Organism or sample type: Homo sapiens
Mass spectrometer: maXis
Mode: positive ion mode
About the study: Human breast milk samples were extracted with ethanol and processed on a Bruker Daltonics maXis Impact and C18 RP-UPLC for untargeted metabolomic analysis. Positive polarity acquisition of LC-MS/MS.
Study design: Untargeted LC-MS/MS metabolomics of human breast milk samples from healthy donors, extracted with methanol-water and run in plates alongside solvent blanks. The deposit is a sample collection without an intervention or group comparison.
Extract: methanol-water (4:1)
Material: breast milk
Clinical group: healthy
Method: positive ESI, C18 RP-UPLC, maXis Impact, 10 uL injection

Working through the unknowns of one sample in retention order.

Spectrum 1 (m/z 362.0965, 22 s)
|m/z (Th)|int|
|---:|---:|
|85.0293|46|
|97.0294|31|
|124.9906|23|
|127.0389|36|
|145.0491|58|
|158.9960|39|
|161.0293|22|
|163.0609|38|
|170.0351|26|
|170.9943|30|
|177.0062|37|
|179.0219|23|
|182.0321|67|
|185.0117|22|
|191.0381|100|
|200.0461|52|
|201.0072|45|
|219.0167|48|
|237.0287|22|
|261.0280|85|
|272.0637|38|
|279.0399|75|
Low-mass fragments fit 97.0294 C5H5O2+, 85.0293 C4H5O2+.

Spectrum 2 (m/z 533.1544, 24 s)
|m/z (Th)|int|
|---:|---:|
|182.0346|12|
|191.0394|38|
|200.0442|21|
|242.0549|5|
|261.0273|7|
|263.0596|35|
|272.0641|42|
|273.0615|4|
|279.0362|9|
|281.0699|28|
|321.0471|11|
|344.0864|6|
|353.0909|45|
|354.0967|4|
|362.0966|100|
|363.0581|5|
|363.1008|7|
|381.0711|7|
Losses from the precursor: C6H12O6 to 353.0909. Candidate ion formulas, none certain: C20H29N4O11S+, score 0.15.

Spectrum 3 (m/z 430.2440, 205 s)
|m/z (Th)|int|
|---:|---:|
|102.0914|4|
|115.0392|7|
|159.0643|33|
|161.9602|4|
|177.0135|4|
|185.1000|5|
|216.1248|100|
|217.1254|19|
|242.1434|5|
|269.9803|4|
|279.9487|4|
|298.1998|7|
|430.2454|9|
Tentative composition C21H36NO8+. This scan alone may not settle the call.

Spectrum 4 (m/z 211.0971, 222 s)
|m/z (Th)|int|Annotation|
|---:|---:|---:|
|78.0438|5||
|105.0343|100|C7H5O+|
|106.0346|11||
|137.0071|4||
|149.0115|6||
|149.0618|19||
|189.0378|4||
Tentatively 2-(2-Hydroxyethoxy)ethyl benzoate, O=C(OCCOCCO)c1ccccc1 (C11H14O4, [M+H]+). Likely class: Benzene and substituted derivatives. This scan alone may not settle the call. Confidence 0.64.
Structure candidates for C11H14O4 [M+H]+, most likely first: 2-(2-Hydroxyethoxy)ethyl benzoate, O=C(OCCOCCO)c1ccccc1 0.64 | none of these 0.36

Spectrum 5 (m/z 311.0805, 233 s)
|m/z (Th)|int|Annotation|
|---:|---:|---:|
|92.0504|7|C6H6N+|
|108.0449|39|C6H6NO+|
|109.0483|5||
|127.0491|5||
|141.0524|6||
|154.0610|17|C6H8N3O2+|
|155.0680|7||
|156.0116|26|C6H6NO2S+|
|156.0767|100|C6H10N3O2+|
|157.0795|9||
|173.0587|15|C9H7N3O+•|
|218.0224|11||
|230.0799|7||
|245.1022|13||
|311.0798|13|precursor|
[M+H]+ of C12H14N4O4S, probably Sulfadimethoxine, COc1cc(NS(=O)(=O)c2ccc(N)cc2)nc(OC)n1. Likely class: Benzene and substituted derivatives. Confidence 0.78.
Structure candidates for C12H14N4O4S [M+H]+, most likely first: Sulfadimethoxine, COc1cc(NS(=O)(=O)c2ccc(N)cc2)nc(OC)n1 0.78 | sulphamoprine, COc1cc(OC)nc(NS(=O)(=O)c2ccc(N)cc2)n1 0.09 | Sulfadoxine, COc1ncnc(NS(=O)(=O)c2ccc(N)cc2)c1OC 0.05 | none of these 0.08

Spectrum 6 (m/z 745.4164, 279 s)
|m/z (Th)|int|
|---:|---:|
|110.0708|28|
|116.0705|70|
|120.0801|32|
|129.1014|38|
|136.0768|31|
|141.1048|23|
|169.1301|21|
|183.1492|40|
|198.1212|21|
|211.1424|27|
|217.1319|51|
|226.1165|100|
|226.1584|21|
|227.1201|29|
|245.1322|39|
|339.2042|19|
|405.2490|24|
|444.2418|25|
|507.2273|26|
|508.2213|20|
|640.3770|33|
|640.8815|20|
Low-mass fragments fit 136.0768 C8H10NO+, 116.0705 C5H10NO2+, 110.0708 C5H8N3+.

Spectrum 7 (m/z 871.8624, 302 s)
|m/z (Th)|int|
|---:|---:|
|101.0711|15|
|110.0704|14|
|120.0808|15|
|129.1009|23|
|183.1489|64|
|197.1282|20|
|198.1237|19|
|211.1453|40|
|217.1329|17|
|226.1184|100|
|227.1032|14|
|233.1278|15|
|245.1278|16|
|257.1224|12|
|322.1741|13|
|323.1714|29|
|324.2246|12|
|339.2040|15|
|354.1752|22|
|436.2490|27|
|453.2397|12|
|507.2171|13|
Low-mass fragments fit 120.0808 C8H10N+, 101.0711 C4H9N2O+.

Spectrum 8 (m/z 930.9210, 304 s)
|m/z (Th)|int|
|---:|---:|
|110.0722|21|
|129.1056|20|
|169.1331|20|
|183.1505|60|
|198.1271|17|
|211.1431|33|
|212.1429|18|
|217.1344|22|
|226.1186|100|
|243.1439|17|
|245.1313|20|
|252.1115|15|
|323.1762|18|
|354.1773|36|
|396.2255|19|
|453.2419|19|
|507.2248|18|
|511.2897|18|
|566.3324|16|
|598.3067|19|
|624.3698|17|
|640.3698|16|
Unassigned.

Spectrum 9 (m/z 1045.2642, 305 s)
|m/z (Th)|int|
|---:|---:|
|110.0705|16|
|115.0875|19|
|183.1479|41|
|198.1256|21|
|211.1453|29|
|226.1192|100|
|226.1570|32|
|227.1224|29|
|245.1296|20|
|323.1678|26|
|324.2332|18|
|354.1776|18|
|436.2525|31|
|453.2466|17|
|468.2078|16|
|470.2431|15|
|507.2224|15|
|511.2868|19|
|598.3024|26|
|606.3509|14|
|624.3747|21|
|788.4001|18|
Low-mass fragments fit 115.0875 C5H11N2O+.

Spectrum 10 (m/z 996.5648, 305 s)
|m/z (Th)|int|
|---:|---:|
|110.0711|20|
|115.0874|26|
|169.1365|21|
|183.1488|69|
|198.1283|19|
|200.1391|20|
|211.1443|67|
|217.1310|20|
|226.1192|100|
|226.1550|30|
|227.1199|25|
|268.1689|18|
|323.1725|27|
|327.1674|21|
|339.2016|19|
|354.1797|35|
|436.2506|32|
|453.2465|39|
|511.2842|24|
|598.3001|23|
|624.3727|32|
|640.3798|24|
Low-mass fragments fit 115.0874 C5H11N2O+, 110.0711 C5H8N3+.

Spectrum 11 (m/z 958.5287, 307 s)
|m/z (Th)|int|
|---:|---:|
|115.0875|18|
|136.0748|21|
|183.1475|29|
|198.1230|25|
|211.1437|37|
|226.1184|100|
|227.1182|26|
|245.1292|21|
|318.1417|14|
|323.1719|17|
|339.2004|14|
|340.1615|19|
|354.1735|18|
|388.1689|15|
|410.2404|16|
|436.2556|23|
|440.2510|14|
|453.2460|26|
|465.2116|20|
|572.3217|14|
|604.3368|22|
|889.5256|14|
Low-mass fragments fit 115.0875 C5H11N2O+.

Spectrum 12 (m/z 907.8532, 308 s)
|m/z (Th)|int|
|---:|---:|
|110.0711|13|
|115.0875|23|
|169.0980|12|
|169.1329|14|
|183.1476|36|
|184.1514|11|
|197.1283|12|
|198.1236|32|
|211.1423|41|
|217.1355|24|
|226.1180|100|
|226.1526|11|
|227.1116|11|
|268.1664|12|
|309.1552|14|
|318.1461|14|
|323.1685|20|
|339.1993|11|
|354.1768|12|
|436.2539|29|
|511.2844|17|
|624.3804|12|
Low-mass fragments fit 115.0875 C5H11N2O+, 110.0711 C5H8N3+.

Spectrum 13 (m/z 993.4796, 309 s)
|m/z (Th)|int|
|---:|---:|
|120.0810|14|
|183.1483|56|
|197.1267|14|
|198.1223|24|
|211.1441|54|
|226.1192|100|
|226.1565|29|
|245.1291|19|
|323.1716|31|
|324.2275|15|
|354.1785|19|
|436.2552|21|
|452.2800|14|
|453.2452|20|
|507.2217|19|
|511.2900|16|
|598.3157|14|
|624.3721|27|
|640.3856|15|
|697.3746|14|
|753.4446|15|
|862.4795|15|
Low-mass fragments fit 120.0810 C8H10N+.

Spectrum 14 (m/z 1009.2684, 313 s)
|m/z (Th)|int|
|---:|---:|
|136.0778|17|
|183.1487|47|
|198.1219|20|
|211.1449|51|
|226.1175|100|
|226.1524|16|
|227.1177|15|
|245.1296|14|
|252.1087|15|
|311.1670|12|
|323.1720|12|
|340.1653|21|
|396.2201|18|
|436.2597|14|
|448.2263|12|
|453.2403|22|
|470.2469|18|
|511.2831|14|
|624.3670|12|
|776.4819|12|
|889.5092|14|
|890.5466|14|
No annotation.

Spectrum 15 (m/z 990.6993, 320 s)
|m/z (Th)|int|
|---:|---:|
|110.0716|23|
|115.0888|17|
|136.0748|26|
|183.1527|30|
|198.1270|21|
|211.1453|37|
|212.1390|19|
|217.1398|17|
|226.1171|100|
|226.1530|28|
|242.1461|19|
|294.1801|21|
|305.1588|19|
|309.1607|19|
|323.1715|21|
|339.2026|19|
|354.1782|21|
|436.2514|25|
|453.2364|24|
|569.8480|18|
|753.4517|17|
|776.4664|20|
Low-mass fragments fit 110.0716 C5H8N3+.

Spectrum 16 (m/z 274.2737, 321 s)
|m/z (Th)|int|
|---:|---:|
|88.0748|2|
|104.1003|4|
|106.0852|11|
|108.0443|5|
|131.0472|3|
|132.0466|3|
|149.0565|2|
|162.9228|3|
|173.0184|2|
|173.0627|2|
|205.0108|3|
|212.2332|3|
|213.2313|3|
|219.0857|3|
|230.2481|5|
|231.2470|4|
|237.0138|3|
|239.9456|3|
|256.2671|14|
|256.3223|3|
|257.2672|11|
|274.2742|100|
Tentative composition C16H36NO2+.

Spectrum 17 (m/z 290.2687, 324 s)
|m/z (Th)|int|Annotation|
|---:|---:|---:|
|88.0745|12||
|118.0888|9||
|125.0142|6||
|149.0105|6||
|152.9952|6||
|167.0179|8||
|169.0518|5||
|174.8953|6||
|177.0044|5||
|181.0518|6||
|194.9501|6||
|197.0252|6||
|204.1034|6||
|206.0693|7||
|233.0727|6||
|242.2475|100|C15H32NO+ (loss of CH4O2)|
|243.2487|6||
|246.2413|6||
|272.2597|6|C16H34NO2+ (loss of H2O)|
|275.1508|11||
|288.2670|6||
|290.2690|23||
Tentative composition C16H36NO3+. This scan alone may not settle the call. Confidence 0.89.

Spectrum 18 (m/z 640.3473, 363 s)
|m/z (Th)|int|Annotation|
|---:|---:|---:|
|93.0699|7|C7H9+|
|99.0806|4|C6H11O+|
|177.0087|4||
|188.0925|12|C8H14NO4+|
|204.1326|4||
|220.0354|13||
|286.0695|4|C8H17NO8P+|
|286.9894|8||
|337.2761|100|C21H37O3+|
|338.2803|12||
|339.2805|5||
|481.2104|4||
Tentative composition C29H55NO12P+. Confidence 0.54.
Structure candidates for C29H54NO12P [M+H]+, most likely first: Hexosyl LPE 18:2, CCCCCC=CCC=CCCCCCCCC(=O)OC(CO)COP(=O)(O)OCCNC1OC(CO)C(O)C(O)C1O 0.15 | CCCCCC=CCC=CCCCCCCCC(=O)OCC(O)COP(=O)(O)OCCNCC1(O)OCC(O)C(O)C1O 0.07 | CCCCCC=CCC=CCCCCCCCC(=O)OC(CO)COP(=O)(O)OCCNCC1(O)OCC(O)C(O)C1O 0.05 | none of these 0.73

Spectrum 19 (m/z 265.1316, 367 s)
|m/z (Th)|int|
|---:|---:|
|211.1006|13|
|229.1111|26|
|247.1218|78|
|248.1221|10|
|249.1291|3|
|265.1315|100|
Losses from the precursor: H2O to 247.1218, 2 H2O to 229.1111, 3 H2O to 211.1006. Candidate ion formulas, none certain: C10H22N2O4P+, score 0.18.

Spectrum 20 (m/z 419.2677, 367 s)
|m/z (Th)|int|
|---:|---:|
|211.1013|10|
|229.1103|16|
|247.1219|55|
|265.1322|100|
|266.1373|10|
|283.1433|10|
Candidate ion formulas, none certain: C19H39N4O4S+, score 0.11.

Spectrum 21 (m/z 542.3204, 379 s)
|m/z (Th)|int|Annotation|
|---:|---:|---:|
|104.1067|15|C5H14NO+|
|104.1220|8||
|146.9814|20|C2H5NaO4P+|
|184.0740|72||
|337.2722|19|C19H38NaO3+|
|338.2788|5||
|353.4338|4||
|367.1931|4||
|483.1888|4||
|483.2475|100|C23H41NaO7P+ (loss of C3H9N)|
|483.2966|10||
|484.2467|27|C22H40NNaO7P+ (loss of C4H10)|
|485.2507|6||
|542.3179|12|precursor|
Probably LPC 18:2, C26H50NO7P, as [M+Na]+. Confidence 0.77.

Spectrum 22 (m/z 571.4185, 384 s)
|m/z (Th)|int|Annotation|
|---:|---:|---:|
|104.1096|5||
|129.1020|5||
|138.9748|5||
|167.0334|6|C8H7O4+|
|169.0983|5||
|184.0717|7||
|189.0493|5||
|231.0867|6|C10H15O6+|
|240.1006|5||
|251.9646|5||
|284.1372|5||
|297.2056|100||
|297.2530|6||
|298.2097|18||
|299.1602|6||
|313.1617|5|C14H26NaO6+|
|313.2741|24|C19H37O3+|
|366.0124|5||
|385.3000|5||
|437.2568|5||
|443.1541|5||
|549.1888|6||
Ion formula C30H60NaO8+; adduct and structure open. This scan alone may not settle the call. Confidence 0.96.
